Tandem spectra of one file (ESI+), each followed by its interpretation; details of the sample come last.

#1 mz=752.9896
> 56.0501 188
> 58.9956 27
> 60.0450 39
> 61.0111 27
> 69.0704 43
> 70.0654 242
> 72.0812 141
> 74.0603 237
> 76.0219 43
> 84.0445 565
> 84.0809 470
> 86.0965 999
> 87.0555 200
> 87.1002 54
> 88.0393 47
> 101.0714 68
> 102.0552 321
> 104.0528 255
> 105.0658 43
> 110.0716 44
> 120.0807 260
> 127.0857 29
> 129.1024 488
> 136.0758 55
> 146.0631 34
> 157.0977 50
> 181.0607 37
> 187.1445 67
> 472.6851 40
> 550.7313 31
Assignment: Not annotated. It comes off at 4.1 min.

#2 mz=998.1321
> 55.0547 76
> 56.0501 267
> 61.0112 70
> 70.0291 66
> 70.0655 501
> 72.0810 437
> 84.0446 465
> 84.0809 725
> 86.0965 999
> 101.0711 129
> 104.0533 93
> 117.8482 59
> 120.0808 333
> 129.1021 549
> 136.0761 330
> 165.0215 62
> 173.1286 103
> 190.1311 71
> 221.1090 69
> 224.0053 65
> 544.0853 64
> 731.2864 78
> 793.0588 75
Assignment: Unassigned. It comes off at 4.7 min.

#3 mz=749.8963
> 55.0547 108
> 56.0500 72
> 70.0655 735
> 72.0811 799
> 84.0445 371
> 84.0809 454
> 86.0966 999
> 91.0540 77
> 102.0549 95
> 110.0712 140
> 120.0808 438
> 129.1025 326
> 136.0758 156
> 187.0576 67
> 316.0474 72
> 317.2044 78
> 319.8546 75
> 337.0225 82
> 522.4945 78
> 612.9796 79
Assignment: Not annotated. It comes off at 4.6 min.

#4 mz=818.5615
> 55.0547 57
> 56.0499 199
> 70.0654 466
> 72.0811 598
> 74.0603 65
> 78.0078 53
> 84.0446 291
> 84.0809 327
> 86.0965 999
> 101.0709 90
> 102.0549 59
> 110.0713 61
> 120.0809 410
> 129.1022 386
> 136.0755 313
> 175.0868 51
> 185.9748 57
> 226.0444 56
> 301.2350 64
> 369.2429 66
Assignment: Unassigned. It comes off at 4.8 min.

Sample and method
This injection: a blank or control run
